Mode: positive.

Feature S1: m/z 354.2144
61.0406 9
70.0658 14 C4H8N+
72.0817 14 C4H10N+
86.0971 24 C5H12N+
110.0718 48 C5H8N3+
120.0815 11 C8H10N+
138.1281 13 C9H16N+
139.1119 43 C9H15O+
156.0769 65 C6H10N3O2+
156.1385 27 C9H18NO+
173.1293 13 C8H17N2O2+
199.1449 13 C10H19N2O2+
221.1651 62 C13H21N2O+
241.0798 21
248.1770 9 C14H22N3O+
279.1215 8 C13H17N3O4+•
294.1815 28 C15H24N3O3+ loss of CH4N2O
309.7968 12
309.8345 8
336.1552 13
337.1872 9 C16H25N4O4+ loss of NH3
354.2139 100 C16H28N5O4+ (precursor)
Tentative composition C16H28N5O4+. Elutes at 0.9 min.

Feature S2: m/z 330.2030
70.0659 100 C4H8N+
72.0815 10 C4H10N+
74.0608 13 C3H8NO+
84.0449 5 C4H6NO+
84.0813 4
86.0971 35 C5H12N+
110.0715 4 C5H8N3+
116.0710 14 C5H10NO2+
127.0869 5 C6H11N2O+
132.1023 4 C6H14NO2+
147.1128 3
153.1023 5 C8H13N2O+
155.0814 4 C7H11N2O2+
171.1129 23 C8H15N2O2+
183.1497 6 C10H19N2O+
187.1439 8 C9H19N2O2+
199.1080 19 C9H15N2O3+
211.1445 4
215.1396 4
217.1185 23 C9H17N2O4+
229.1549 51 C11H21N2O3+
330.2023 22 C15H28N3O5+ (precursor)
C15H28N3O5+; most likely C15H27N3O5 as [M+H]+. No structure assigned. Class: Carboxylic acids and derivatives. Elutes at 1.0 min.
Ranked candidates for C15H27N3O5 [M+H]+: Thr-Ile-Pro, CCC(C)C(NC(=O)C(N)C(C)O)C(=O)N1CCCC1C(=O)O (18%) | Thr-Pro-Ile, CCC(C)C(NC(=O)C1CCCN1C(=O)C(N)C(C)O)C(=O)O (4%) | something else (78%)

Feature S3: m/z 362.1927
70.0661 4 C4H8N+
72.0817 5 C4H10N+
74.0608 32 C3H8NO+
84.0450 12 C4H6NO+
86.0971 21 C5H12N+
101.0715 13 C4H9N2O+
102.0554 14 C4H8NO2+
116.0713 4 C5H10NO2+
132.1022 13 C6H14NO2+
140.0707 38 C7H10NO2+
141.0656 6 C6H9N2O2+
158.0819 4
159.0765 7 C6H11N2O3+
168.0657 25 C8H10NO3+
170.0457 4 C7H8NO4+
185.0923 16 C8H13N2O3+
197.1288 10 C10H17N2O2+
203.1028 100 C8H15N2O4+
231.0977 63 C9H15N2O5+
243.1342 15 C11H19N2O4+
309.7847 4
309.8238 4
Tentatively Thr-Glu-Ile, CCC(C)C(NC(=O)C(CCC(=O)O)NC(=O)C(N)C(C)O)C(=O)O or a related isomer (C15H27N3O7, [M+H]+). Class: Polypeptides. Elutes at 1.0 min.
Ranked candidates for C15H27N3O7 [M+H]+: Thr-Glu-Leu, CC(C)CC(NC(=O)C(CCC(=O)O)NC(=O)C(N)C(C)O)C(=O)O (25%) | Thr-Glu-Ile, CCC(C)C(NC(=O)C(CCC(=O)O)NC(=O)C(N)C(C)O)C(=O)O (9%) | something else (66%)

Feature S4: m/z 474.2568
70.0659 21 C4H8N+
72.0815 69 C4H10N+
84.0450 9 C4H6NO+
86.0971 100 C5H12N+
102.0553 8 C4H8NO2+
129.1023 11 C6H13N2O+
130.0501 8 C5H8NO3+
147.0769 22 C5H11N2O3+
170.0600 10 C11H8NO+
183.1136 8 C9H15N2O2+
187.0715 8 C7H11N2O4+
201.1234 12 C9H17N2O3+
215.1032 10 C9H15N2O4+
215.1394 10 C10H19N2O3+
228.1342 12 C10H18N3O3+
229.1190 16 C10H17N2O4+
230.1142 9 C9H16N3O4+
232.1295 8 C9H18N3O4+
243.1346 8 C11H19N2O4+
260.1607 8 C11H22N3O4+
309.8004 12
309.8341 7
Tentative composition C20H36N5O8+. The call may need more than this one scan. Elutes at 1.1 min.

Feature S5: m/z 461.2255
70.0659 13 C4H8N+
72.0815 75 C4H10N+
84.0454 13 C4H6NO+
86.0971 100 C5H12N+
102.0554 27 C4H8NO2+
120.0661 8 C4H10NO3+
132.1020 13 C6H14NO2+
155.0819 15 C7H11N2O2+
173.0923 29 C7H13N2O3+
173.1291 8 C8H17N2O2+
197.1286 30 C10H17N2O2+
199.1816 9 C11H23N2O+
201.0871 27 C8H13N2O4+
201.1236 22 C9H17N2O3+
215.1388 27 C10H19N2O3+
219.1348 10 C9H19N2O4+
229.1188 19 C10H17N2O4+
233.1517 8
243.1341 60 C11H19N2O4+
247.1292 8 C10H19N2O5+
261.1450 12 C11H21N2O5+
309.8048 16
C19H33N4O9+; most likely C19H32N4O9 as [M+H]+. No structure assigned. This scan alone may not settle the call. Elutes at 1.2 min.

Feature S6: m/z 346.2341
70.0659 23 C4H8N+
72.0815 58 C4H10N+
74.0607 2
84.0449 3
86.0971 100 C5H12N+
102.0555 7 C4H8NO2+
104.0534 9
116.0710 6 C5H10NO2+
118.0864 3
120.0659 2
155.1177 4
169.1336 3
183.1129 9 C9H15N2O2+
199.1807 37 C11H23N2O+
201.1235 28 C9H17N2O3+
203.1216 3
215.1393 25 C10H19N2O3+
227.1756 12 C12H23N2O2+
229.1186 36 C10H17N2O4+
233.1505 4 C10H21N2O4+
247.1112 3
328.2226 4 C16H30N3O4+ loss of H2O
Tentatively Leu-Thr-Ile, CCC(C)C(NC(=O)C(NC(=O)C(N)CC(C)C)C(C)O)C(=O)O or a related isomer (C16H31N3O5, [M+H]+). Class: Polypeptides. Elutes at 1.2 min.

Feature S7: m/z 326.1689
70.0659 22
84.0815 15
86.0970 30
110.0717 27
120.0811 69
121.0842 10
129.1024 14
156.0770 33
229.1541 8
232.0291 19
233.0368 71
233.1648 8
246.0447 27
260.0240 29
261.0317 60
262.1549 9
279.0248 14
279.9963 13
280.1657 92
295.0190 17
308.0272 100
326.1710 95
Tentative composition C13H25N3NaO5+. The call may need more than this one scan. Elutes at 1.3 min.

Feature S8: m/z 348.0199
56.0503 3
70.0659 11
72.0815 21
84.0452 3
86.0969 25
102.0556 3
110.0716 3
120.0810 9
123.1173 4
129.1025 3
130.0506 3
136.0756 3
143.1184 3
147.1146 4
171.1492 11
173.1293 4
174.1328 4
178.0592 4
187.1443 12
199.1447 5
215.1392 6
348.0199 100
The ion is C11H11N5NaO3S2+. Another ion of the same compound would help confirm this. Elutes at 1.3 min.

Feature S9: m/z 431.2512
70.0659 36 C4H8N+
72.0815 54 C4H10N+
84.0450 8 C4H6NO+
86.0971 100 C5H12N+
143.1183 10 C7H15N2O+
148.0604 17 C5H10NO4+
157.1338 21 C8H17N2O+
171.1131 12 C8H15N2O2+
185.1286 18 C9H17N2O2+
185.1648 14 C10H21N2O+
199.1808 6 C11H23N2O+
201.0872 7 C8H13N2O4+
201.1232 9 C9H17N2O3+
203.1394 8 C9H19N2O3+
213.1601 9 C11H21N2O2+
215.1389 12 C10H19N2O3+
217.1187 6 C9H17N2O4+
229.1184 9 C10H17N2O4+
229.1549 31 C11H21N2O3+
243.1339 9 C11H19N2O4+
247.1290 24 C10H19N2O5+
261.1449 15 C11H21N2O5+
Tentatively CCC(C)C(N)C(=O)NC(C)C(=O)NC(C(=O)NC(CCC(=O)O)C(=O)O)C(C)C or a related isomer (C19H34N4O7, [M+H]+). Elutes at 1.3 min.

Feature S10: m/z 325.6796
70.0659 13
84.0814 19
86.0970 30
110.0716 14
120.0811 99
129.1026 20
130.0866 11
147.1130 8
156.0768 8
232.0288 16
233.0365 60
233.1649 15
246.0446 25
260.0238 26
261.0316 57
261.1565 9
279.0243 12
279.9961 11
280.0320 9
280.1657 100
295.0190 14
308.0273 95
Small ions: 120.0811 C8H10N+, 110.0716 C5H8N3+, 86.0970 C5H12N+, 84.0814 C5H10N+, 70.0659 C4H8N+. Possible markers: 120.0811 (phenylalanine immonium), 86.0970 (leucine or isoleucine immonium), 84.0814 (lysine or pipecolate immonium). Elutes at 1.4 min.

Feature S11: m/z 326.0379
70.0659 13 C4H8N+
84.0814 7
86.0970 11
110.0716 14 C5H8N3+
120.0811 29 C8H10N+
129.1026 4
156.0770 7
183.1493 8
229.1547 5
232.0288 8 C9H6N5OS+ loss of C2H6O2S
233.0367 22 C9H7N5OS+•
246.0446 10 C10H8N5OS+ loss of CH4O2S
253.1543 4
260.0236 10 C10H6N5O2S+ loss of CH6OS
261.0317 22 C10H7N5O2S+•
262.1551 8
265.1550 6
279.9957 5 C9H6N5O2S2+ loss of C2H6O
280.1657 100
295.0193 5
308.0271 38 C11H10N5O2S2+ loss of H2O
326.0381 52 C11H12N5O3S2+ (precursor)
Tentative composition C11H12N5O3S2+. Elutes at 1.4 min.

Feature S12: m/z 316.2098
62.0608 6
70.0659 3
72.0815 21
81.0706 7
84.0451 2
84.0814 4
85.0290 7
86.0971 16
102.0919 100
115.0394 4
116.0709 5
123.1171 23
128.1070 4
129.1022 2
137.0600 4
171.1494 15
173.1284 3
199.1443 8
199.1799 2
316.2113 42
Small ions: 171.1494 C9H19N2O+, 123.1171 C9H15+, 116.0709 C5H10NO2+, 102.0919 C5H12NO+, 86.0971 C5H12N+, 85.0290 C4H5O2+, 81.0706 C6H9+, 72.0815 C4H10N+. Possible markers: 86.0971 (leucine or isoleucine immonium). Elutes at 1.5 min.

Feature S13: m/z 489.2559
70.0660 12 C4H8N+
72.0816 40 C4H10N+
84.0450 9 C4H6NO+
84.0812 4 C5H10N+
86.0971 100 C5H12N+
87.1002 4
102.0555 13 C4H8NO2+
118.0867 14 C5H12NO2+
129.1028 6 C6H13N2O+
148.0605 9 C5H10NO4+
183.1131 26 C9H15N2O2+
197.1291 11 C10H17N2O2+
201.1237 14 C9H17N2O3+
215.1391 34 C10H19N2O3+
229.1186 56 C10H17N2O4+
231.0983 4 C9H15N2O5+
243.1338 40 C11H19N2O4+
245.1141 4
247.1290 17 C10H19N2O5+
259.0933 3
261.1450 7 C11H21N2O5+
372.1775 5 C16H26N3O7+
C21H37N4O9+; most likely C21H36N4O9 as [M+H]+. No structure assigned. Class: Polypeptides. Elutes at 1.5 min.

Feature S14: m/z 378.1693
56.0504 21 C3H6N+
61.0114 8 C2H5S+
70.0659 100 C4H8N+
72.0815 24 C4H10N+
84.0451 8 C4H6NO+
86.0971 48 C5H12N+
104.0533 73 C4H10NS+
116.0710 14 C5H10NO2+
118.0867 8 C5H12NO2+
120.0810 16 C8H10N+
136.0759 12 C8H10NO+
150.0582 10 C5H12NO2S+
170.0639 9 C8H12NOS+
183.1130 23 C9H15N2O2+
188.0742 36 C8H14NO2S+
201.1233 12 C9H17N2O3+
215.1392 15 C10H19N2O3+
229.1186 33 C10H17N2O4+
231.0979 12 C9H15N2O5+
233.0956 48 C9H17N2O3S+
261.0907 43 C10H17N2O4S+
279.1342 35 C14H19N2O4+ loss of CH9NO2S
C15H28N3O6S+; most likely C15H27N3O6S as [M+H]+. No structure assigned. This scan alone may not settle the call. Elutes at 1.5 min.
Ranked candidates for C15H27N3O6S [M+H]+: Met-Glu-Val, CSCCC(N)C(=O)NC(CCC(=O)O)C(=O)NC(C(=O)O)C(C)C (9%) | Glu-Met-Val, CSCCC(NC(=O)C(N)CCC(=O)O)C(=O)NC(C(=O)O)C(C)C (3%) | something else (88%)

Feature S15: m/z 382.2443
70.0658 11 C4H8N+
72.0816 6 C4H10N+
74.0608 3
83.0611 2
84.0452 2
84.0815 3
86.0971 32 C5H12N+
110.0717 100 C5H8N3+
120.0812 3
136.0759 6 C8H10NO+
138.0665 12 C6H8N3O+
156.0771 21 C6H10N3O2+
173.1289 2
178.1341 21 C10H16N3+
206.1290 3
223.1555 63 C11H19N4O+
245.1865 5 C12H25N2O3+
251.1504 42 C12H19N4O2+
251.1768 2
269.1603 3
346.2297 3
382.2456 18 C18H32N5O4+ (precursor)
Tentatively CCC(C)C(NC(=O)C(Cc1cnc[nH]1)NC(=O)C(N)CC(C)C)C(=O)O or a related isomer (C18H31N5O4, [M+H]+). Elutes at 1.5 min.

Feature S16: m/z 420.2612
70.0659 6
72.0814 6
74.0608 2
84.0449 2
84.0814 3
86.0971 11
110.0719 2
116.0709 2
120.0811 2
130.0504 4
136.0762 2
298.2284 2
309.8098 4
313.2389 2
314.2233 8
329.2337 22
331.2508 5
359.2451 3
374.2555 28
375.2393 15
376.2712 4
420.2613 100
Precursor loses CO2 to 376.2712, CH3NO to 375.2393, CH2O2 to 374.2555. Small ions: 136.0762 C8H10NO+, 130.0504 C5H8NO3+, 120.0811 C8H10N+, 116.0709 C5H10NO2+, 86.0971 C5H12N+, 84.0814 C5H10N+, 84.0449 C4H6NO+, 74.0608 C3H8NO+, 72.0814 C4H10N+, 70.0659 C4H8N+. Possible markers: 86.0971 (leucine or isoleucine immonium), 70.0659 (proline immonium). Formula candidates: C20H38NO8+ (75% of fragment height). Elutes at 1.6 min.

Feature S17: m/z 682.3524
70.0658 27 C4H8N+
86.0970 13 C5H12N+
102.0554 6 C4H8NO2+
110.0717 100 C5H8N3+
120.0812 25 C8H10N+
136.0760 7 C8H10NO+
157.0972 7 C7H13N2O2+
178.1342 9 C10H16N3+
185.0917 9 C8H13N2O3+
207.0878 5 C9H11N4O2+
221.1029 5
235.0827 5 C10H11N4O3+
249.0986 7 C11H13N4O3+
252.1092 13
253.0930 7
267.1099 7
309.7888 9
309.8263 7
347.1554 20
383.2028 9
437.2132 6 C18H33N2O10+
682.3483 7 C29H48N9O10+ (precursor)
C29H48N9O10+; most likely C29H47N9O10 as [M+H]+. No structure assigned. This scan alone may not settle the call. Elutes at 1.6 min.

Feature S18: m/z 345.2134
70.0659 5 C4H8N+
72.0815 43 C4H10N+
84.0813 4 C5H10N+
86.0971 100 C5H12N+
87.0559 5 C3H7N2O+
152.0708 5 C8H10NO2+
169.0973 5 C8H13N2O2+
173.0924 5 C7H13N2O3+
183.1129 9 C9H15N2O2+
186.1239 7 C8H16N3O2+
197.0923 5 C9H13N2O3+
198.0763 10 C9H12NO4+
200.1395 6 C9H18N3O2+
211.1078 6 C10H15N2O3+
212.0916 4 C10H14NO4+
214.1187 13 C9H16N3O3+
215.1026 12 C9H15N2O4+
228.1344 22 C10H18N3O3+
229.1182 5 C10H17N2O4+
232.1290 15 C9H18N3O4+
246.1449 6 C10H20N3O4+ loss of C5H9NO
282.1814 9 C14H24N3O3+ loss of CH5NO2
Tentatively Ile-Asn-Val, CCC(C)C(N)C(=O)NC(CC(N)=O)C(=O)NC(C(=O)O)C(C)C or a related isomer (C15H28N4O5, [M+H]+). Elutes at 1.6 min.
Ranked candidates for C15H28N4O5 [M+H]+: Ile-Asn-Val, CCC(C)C(N)C(=O)NC(CC(N)=O)C(=O)NC(C(=O)O)C(C)C (38%) | Leu-Asn-Val, CC(C)CC(N)C(=O)NC(CC(N)=O)C(=O)NC(C(=O)O)C(C)C (7%) | something else (55%)

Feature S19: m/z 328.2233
69.0706 2
70.0658 100 C4H8N+
72.0815 39 C4H10N+
74.0608 2
84.0452 2
84.0813 3
86.0970 57 C5H12N+
98.0604 3
110.0719 3
116.0709 52 C5H10NO2+
129.1027 2
169.1336 8 C9H17N2O+
183.1493 23 C10H19N2O+
185.1650 25 C10H21N2O+
187.1439 3
197.1287 6 C10H17N2O2+
211.1442 11 C11H19N2O2+
213.1599 10 C11H21N2O2+
215.1391 56 C10H19N2O3+
229.1548 48 C11H21N2O3+ loss of C5H9NO
272.1724 3
328.2234 16 C16H30N3O4+ (precursor)
Tentatively Leu-Val-Pro, CC(C)CC(N)C(=O)NC(C(=O)N1CCCC1C(=O)O)C(C)C or a related isomer (C16H29N3O4, [M+H]+). Class: Carboxylic acids and derivatives. Elutes at 1.6 min.
Ranked candidates for C16H29N3O4 [M+H]+: Ile-Val-Pro, CCC(C)C(N)C(=O)NC(C(=O)N1CCCC1C(=O)O)C(C)C (14%) | Leu-Val-Pro, CC(C)CC(N)C(=O)NC(C(=O)N1CCCC1C(=O)O)C(C)C (6%) | Val-Ile-Pro, CCC(C)C(NC(=O)C(N)C(C)C)C(=O)N1CCCC1C(=O)O (6%) | something else (74%)

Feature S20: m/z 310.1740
56.0502 3 C3H6N+
70.0659 11 C4H8N+
72.0815 8 C4H10N+
84.0449 2
84.0814 4 C5H10N+
86.0971 18 C5H12N+
90.0555 2
98.0218 2 C2H5NNaO2+
104.0532 2
110.0716 3 C5H8N3+
120.0811 8 C8H10N+
129.1025 4 C6H13N2O+
130.0864 2 C6H12NO2+
136.0755 3 C8H10NO+
140.0683 2
147.1125 2 C6H15N2O2+
154.0838 5 C6H13NNaO2+
197.0898 43 C7H14N2NaO3+
201.1242 1
211.1054 19 C8H16N2NaO3+ loss of C5H9NO
264.1706 4
310.1738 100 C13H25N3NaO4+ (precursor)
C13H25N3NaO4+; most likely C13H25N3O4 as [M+Na]+. No structure assigned. Elutes at 1.6 min.
Ranked candidates for C13H25N3O4 [M+Na]+: Ile-Gly-Val, CCC(C)C(N)C(=O)NCC(=O)NC(C(=O)O)C(C)C (13%) | something else (87%)

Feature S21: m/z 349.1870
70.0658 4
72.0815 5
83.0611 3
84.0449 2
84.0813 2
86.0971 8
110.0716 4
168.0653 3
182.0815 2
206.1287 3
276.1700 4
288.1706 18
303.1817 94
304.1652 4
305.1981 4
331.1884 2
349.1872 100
Precursor loses CH2O2 to 303.1817. Formula candidates: C17H25N4O4+ (92% of fragment height). Top candidate: [M+H]+ of C17H24N4O4. Under C17H25N4O4+: assigned ions: 305.1981 C16H25N4O2+, 304.1652 C16H22N3O3+, 303.1817 C16H23N4O2+, 288.1706 C16H22N3O2+, 110.0716 C5H8N3+, 86.0971 C5H12N+, 72.0815 C4H10N+, 70.0658 C4H8N+. Elutes at 1.7 min.

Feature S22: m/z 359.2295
69.0707 3
70.0659 5 C4H8N+
72.0815 25 C4H10N+
84.0450 4
86.0971 100 C5H12N+
117.1026 5 C5H13N2O+
118.0865 2
130.0654 2
131.1181 18 C6H15N2O+
147.1128 2
183.1131 6 C9H15N2O2+
197.1288 2
208.0970 4
211.1078 4
225.1235 8 C11H17N2O3+
228.1345 21 C10H18N3O3+
229.1185 8 C10H17N2O4+
242.1501 25 C11H20N3O3+
246.1452 5 C10H20N3O4+
359.2299 2 C16H31N4O5+ (precursor)
Tentatively Leu-Gln-Val, CC(C)CC(N)C(=O)NC(CCC(N)=O)C(=O)NC(C(=O)O)C(C)C or a related isomer (C16H30N4O5, [M+H]+). Elutes at 1.7 min.
Ranked candidates for C16H30N4O5 [M+H]+: Leu-Gln-Val, CC(C)CC(N)C(=O)NC(CCC(N)=O)C(=O)NC(C(=O)O)C(C)C (7%) | Val-Gln-Ile, CCC(C)C(NC(=O)C(CCC(N)=O)NC(=O)C(N)C(C)C)C(=O)O (5%) | Val-Gln-Leu, CC(C)CC(NC(=O)C(CCC(N)=O)NC(=O)C(N)C(C)C)C(=O)O (4%) | something else (84%)

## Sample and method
Sample origin: Mus musculus
MS platform: Q Exactive
Dose: 0.3 uM
Treatment: spike-in Trp-CDCA
Material: feces
Genotype: ApoE knockout
Title: ApoE KO additional experiments with bile acids
